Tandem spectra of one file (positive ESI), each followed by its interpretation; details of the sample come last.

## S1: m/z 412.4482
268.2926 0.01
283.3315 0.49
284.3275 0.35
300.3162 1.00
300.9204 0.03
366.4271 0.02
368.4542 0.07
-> Composition C27H58NO+; not identified further. This scan alone may not settle the call. Some main peaks are unassigned, so the spectrum may be mixed. Elutes at 67.7 min.

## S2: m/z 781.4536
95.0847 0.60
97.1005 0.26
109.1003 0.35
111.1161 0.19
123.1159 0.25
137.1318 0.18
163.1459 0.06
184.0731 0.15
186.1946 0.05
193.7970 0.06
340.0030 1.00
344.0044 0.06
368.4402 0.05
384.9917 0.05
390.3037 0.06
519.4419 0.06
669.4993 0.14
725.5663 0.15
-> Fragments with one fitting formula: 137.1318 C10H17+, 123.1159 C9H15+, 111.1161 C8H15+, 109.1003 C8H13+, 97.1005 C7H13+, 95.0847 C7H11+. Formula: undetermined. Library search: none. Elutes at 67.7 min.

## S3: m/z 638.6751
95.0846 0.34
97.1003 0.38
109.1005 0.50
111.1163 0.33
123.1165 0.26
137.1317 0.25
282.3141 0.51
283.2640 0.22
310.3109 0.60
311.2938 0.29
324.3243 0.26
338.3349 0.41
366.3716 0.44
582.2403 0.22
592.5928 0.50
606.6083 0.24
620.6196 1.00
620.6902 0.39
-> Ion formula probably C42H88NO2+. This scan alone may not settle the call. Elutes at 67.7 min.

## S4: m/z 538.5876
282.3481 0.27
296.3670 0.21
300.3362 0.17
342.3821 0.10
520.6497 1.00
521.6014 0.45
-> Reads as inorganic or metal-containing ion. Elutes at 67.8 min.

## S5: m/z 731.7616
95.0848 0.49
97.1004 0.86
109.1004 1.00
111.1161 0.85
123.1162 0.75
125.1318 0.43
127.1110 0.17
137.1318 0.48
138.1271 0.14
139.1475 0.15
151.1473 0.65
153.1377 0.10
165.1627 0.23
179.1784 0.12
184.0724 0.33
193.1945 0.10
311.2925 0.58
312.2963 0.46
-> Fragments with one fitting formula: 165.1627 C12H21+, 153.1377 C9H17N2+, 151.1473 C11H19+, 139.1475 C10H19+, 138.1271 C9H16N+, 137.1318 C10H17+, 127.1110 C8H15O+, 125.1318 C9H17+, 123.1162 C9H15+, 111.1161 C8H15+, 109.1004 C8H13+, 97.1004 C7H13+, 95.0848 C7H11+. Formula: undetermined. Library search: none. Elutes at 67.8 min.

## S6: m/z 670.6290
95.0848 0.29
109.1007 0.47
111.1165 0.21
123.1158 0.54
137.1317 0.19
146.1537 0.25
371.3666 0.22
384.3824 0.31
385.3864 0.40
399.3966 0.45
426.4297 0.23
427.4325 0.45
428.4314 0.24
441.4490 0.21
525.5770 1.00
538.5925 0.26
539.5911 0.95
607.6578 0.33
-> Ion formula probably C41H84NO5+. This scan alone may not settle the call. Elutes at 67.8 min.

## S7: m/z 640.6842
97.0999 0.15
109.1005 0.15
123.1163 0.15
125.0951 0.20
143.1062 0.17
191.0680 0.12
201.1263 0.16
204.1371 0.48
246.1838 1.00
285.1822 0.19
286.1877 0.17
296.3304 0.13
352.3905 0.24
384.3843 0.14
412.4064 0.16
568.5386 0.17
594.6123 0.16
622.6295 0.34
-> Fragments with one fitting formula: 143.1062 C8H15O2+, 123.1163 C9H15+, 109.1005 C8H13+, 97.0999 C7H13+. Formula: undetermined. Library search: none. Elutes at 67.9 min.

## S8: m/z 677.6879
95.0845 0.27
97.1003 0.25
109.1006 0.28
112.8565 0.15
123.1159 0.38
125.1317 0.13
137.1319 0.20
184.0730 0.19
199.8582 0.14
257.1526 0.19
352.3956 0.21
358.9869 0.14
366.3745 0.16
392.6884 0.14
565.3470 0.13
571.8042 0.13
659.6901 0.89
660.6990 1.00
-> Ion formula probably C44H89N2O2+. This scan alone may not settle the call. Elutes at 67.9 min.

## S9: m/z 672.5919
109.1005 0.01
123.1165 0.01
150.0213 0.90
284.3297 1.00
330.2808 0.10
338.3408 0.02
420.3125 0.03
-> Candidate ion formulas, none certain: C40H82NO4S+ (score 0.25, explains 100%). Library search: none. Elutes at 67.9 min.

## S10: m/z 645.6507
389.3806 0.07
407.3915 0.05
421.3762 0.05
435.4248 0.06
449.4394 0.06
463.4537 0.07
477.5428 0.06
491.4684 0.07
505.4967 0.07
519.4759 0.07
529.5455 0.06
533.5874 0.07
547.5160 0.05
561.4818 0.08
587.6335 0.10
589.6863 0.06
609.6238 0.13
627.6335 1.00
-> Ion formula probably C44H85O2+. This scan alone may not settle the call. Elutes at 68.0 min.

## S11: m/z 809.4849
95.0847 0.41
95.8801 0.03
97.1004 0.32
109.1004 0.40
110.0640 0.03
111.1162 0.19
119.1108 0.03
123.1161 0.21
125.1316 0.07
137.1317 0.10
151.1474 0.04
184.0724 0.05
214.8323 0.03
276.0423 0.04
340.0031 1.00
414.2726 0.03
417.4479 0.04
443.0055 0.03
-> Fragments with one fitting formula: 137.1317 C10H17+, 125.1316 C9H17+, 123.1161 C9H15+, 111.1162 C8H15+, 109.1004 C8H13+, 97.1004 C7H13+, 95.0847 C7H11+. Formula: undetermined. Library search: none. Elutes at 68.2 min.

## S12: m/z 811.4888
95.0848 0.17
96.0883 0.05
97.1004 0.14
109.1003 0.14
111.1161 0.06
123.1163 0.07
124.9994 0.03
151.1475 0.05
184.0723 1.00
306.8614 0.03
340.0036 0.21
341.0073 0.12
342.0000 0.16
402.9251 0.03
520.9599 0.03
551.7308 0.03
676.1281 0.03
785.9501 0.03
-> Fragments with one fitting formula: 123.1163 C9H15+, 111.1161 C8H15+, 109.1003 C8H13+, 97.1004 C7H13+, 95.0848 C7H11+. Formula: undetermined. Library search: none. Elutes at 68.2 min.

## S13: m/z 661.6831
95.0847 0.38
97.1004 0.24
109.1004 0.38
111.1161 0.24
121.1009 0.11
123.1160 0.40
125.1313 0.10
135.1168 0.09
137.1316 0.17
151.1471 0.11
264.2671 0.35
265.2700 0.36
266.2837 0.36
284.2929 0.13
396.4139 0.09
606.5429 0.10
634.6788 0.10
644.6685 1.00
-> Fragments with one fitting formula: 151.1471 C11H19+, 137.1316 C10H17+, 125.1313 C9H17+, 123.1160 C9H15+, 121.1009 C9H13+, 111.1161 C8H15+, 109.1004 C8H13+, 97.1004 C7H13+, 95.0847 C7H11+. Formula: undetermined. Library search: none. Elutes at 68.2 min.

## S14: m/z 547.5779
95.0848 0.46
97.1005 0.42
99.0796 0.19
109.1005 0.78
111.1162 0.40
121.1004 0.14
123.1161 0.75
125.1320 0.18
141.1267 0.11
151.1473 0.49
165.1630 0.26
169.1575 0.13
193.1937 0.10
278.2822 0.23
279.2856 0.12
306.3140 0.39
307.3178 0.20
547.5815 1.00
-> Candidate ion formulas, none certain: C38H75O+ (score 0.68, explains 75%). Top candidate: [M+H]+ of C38H74O. If C38H75O+: assigned ions: 193.1937 C14H25+, 169.1575 C11H21O+, 165.1630 C12H21+, 151.1473 C11H19+, 141.1267 C9H17O+, 125.1320 C9H17+, 123.1161 C9H15+, 121.1004 C9H13+, 111.1162 C8H15+, 109.1005 C8H13+, 99.0796 C6H11O+, 97.1005 C7H13+, 95.0848 C7H11+. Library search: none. Elutes at 68.4 min.

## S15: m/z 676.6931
95.0849 0.13 C7H11+
97.1003 0.11 C7H13+
107.0855 0.04 C8H11+
109.1005 0.14 C8H13+
111.1160 0.07 C8H15+
121.1008 0.05 C9H13+
123.1162 0.15 C9H15+
125.1314 0.04 C9H17+
135.1158 0.04 C10H15+
137.1316 0.08 C10H17+
151.1469 0.06 C11H19+
321.3130 0.27 C22H41O+
340.3924 0.05 C23H50N+
352.3533 0.04
354.3713 0.04 C23H48NO+
648.6990 0.20 C44H90NO+ (loss of CO)
658.6874 0.25
676.6899 1.00 C45H90NO2+ precursor
-> Ion formula probably C45H90NO2+. Elutes at 68.6 min.

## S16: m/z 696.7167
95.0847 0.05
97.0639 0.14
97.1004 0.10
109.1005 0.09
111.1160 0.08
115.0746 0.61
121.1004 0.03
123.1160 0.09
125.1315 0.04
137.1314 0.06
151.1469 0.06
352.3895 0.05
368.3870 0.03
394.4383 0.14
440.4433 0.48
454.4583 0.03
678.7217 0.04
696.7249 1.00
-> Candidate ion formulas, none certain: C45H94NO3+ (score 0.63, explains 90%). If C45H94NO3+: peaks explained: 454.4583 C29H60NO2+, 440.4433 C28H58NO2+, 394.4383 C27H56N+, 368.3870 C24H50NO+, 151.1469 C11H19+, 137.1314 C10H17+, 125.1315 C9H17+, 123.1160 C9H15+, 121.1004 C9H13+, 115.0746 C6H11O2+, 111.1160 C8H15+, 109.1005 C8H13+, 97.1004 C7H13+, 97.0639 C6H9O+, 95.0847 C7H11+. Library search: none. Elutes at 68.8 min.

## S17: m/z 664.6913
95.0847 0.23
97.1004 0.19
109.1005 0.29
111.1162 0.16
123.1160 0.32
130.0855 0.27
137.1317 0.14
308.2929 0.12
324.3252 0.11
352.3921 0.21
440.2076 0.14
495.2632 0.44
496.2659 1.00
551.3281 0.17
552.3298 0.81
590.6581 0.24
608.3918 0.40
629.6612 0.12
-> Ion formula probably C44H90NO2+. This scan alone may not settle the call. Elutes at 68.9 min.

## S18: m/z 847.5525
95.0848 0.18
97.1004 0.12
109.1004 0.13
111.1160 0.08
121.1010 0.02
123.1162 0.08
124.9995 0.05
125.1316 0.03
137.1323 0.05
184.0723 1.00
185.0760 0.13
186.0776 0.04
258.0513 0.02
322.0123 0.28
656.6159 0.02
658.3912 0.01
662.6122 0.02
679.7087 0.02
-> Fragments with one fitting formula: 123.1162 C9H15+, 111.1160 C8H15+, 109.1004 C8H13+, 97.1004 C7H13+, 95.0848 C7H11+. Formula: undetermined. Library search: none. Elutes at 68.9 min.

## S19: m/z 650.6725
95.0848 0.01 C7H11+
97.1004 0.01 C7H13+
109.1008 0.01 C8H13+
111.1162 0.01 C8H15+
123.1159 0.01 C9H15+
267.2668 0.01 C18H35O+
295.2980 0.08 C20H39O+
310.3077 0.01 C20H40NO+
310.3452 0.01 C21H44N+
323.3288 0.06 C22H43O+
326.3396 0.03 C21H44NO+
340.3534 0.01
354.3712 0.02 C23H48NO+
356.3876 0.01 C23H50NO+
380.3129 0.02
537.5773 0.02
632.6683 0.15 C43H86NO+ (loss of H2O)
650.6771 1.00 C43H88NO2+ precursor
-> Ion formula probably C43H88NO2+. Elutes at 69.0 min.

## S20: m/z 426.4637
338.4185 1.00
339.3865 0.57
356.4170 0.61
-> Composition C28H60NO+; not identified further. This scan alone may not settle the call. Elutes at 69.1 min.

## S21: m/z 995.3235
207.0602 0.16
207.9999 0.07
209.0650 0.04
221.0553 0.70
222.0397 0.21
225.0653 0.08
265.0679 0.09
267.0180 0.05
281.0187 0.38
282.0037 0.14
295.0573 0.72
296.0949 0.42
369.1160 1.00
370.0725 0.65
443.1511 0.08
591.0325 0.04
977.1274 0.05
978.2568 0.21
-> Reads as siloxane background ion. This scan alone may not settle the call. Elutes at 69.1 min.

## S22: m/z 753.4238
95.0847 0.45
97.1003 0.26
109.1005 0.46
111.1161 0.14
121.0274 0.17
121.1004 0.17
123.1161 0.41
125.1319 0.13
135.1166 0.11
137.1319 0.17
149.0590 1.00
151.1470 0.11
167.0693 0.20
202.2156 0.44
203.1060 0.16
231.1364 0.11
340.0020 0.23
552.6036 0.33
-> Fragments with one fitting formula: 151.1470 C11H19+, 137.1319 C10H17+, 135.1166 C10H15+, 125.1319 C9H17+, 123.1161 C9H15+, 121.1004 C9H13+, 111.1161 C8H15+, 109.1005 C8H13+, 97.1003 C7H13+, 95.0847 C7H11+. Formula: undetermined. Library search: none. Elutes at 69.4 min.

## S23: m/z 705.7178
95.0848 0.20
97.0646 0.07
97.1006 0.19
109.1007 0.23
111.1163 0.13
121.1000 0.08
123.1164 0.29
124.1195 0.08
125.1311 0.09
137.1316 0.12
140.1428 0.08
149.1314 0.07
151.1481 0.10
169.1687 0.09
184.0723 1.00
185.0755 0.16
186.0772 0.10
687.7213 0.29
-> Fragments with one fitting formula: 169.1687 C10H21N2+, 149.1314 C11H17+, 140.1428 C9H18N+, 137.1316 C10H17+, 125.1311 C9H17+, 123.1164 C9H15+, 121.1000 C9H13+, 111.1163 C8H15+, 109.1007 C8H13+, 97.1006 C7H13+, 97.0646 C6H9O+, 95.0848 C7H11+. Formula: undetermined. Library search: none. Elutes at 69.4 min.

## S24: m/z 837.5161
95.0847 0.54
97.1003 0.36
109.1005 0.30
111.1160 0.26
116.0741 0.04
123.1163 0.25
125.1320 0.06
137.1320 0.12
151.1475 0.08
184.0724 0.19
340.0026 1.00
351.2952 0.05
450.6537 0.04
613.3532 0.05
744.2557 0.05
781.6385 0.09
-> Fragments with one fitting formula: 151.1475 C11H19+, 137.1320 C10H17+, 125.1320 C9H17+, 123.1163 C9H15+, 111.1160 C8H15+, 109.1005 C8H13+, 97.1003 C7H13+, 95.0847 C7H11+. Formula: undetermined. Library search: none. Elutes at 69.4 min.

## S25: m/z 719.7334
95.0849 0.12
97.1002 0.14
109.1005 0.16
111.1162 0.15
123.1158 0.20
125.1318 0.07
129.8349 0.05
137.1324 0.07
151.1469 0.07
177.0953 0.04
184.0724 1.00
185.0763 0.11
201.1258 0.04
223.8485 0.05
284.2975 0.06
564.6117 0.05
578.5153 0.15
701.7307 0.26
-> Fragments with one fitting formula: 151.1469 C11H19+, 137.1324 C10H17+, 125.1318 C9H17+, 123.1158 C9H15+, 111.1162 C8H15+, 109.1005 C8H13+, 97.1002 C7H13+, 95.0849 C7H11+. Formula: undetermined. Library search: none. Elutes at 69.5 min.

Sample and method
Sample origin: Homo sapiens
Instrument: LTQ Orbitrap Velos
Material: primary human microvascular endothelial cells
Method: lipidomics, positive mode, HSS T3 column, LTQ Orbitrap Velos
Treatment: mock infection
Extract: MPLEx chloroform phase (lipids)
Time: 24 h
Title: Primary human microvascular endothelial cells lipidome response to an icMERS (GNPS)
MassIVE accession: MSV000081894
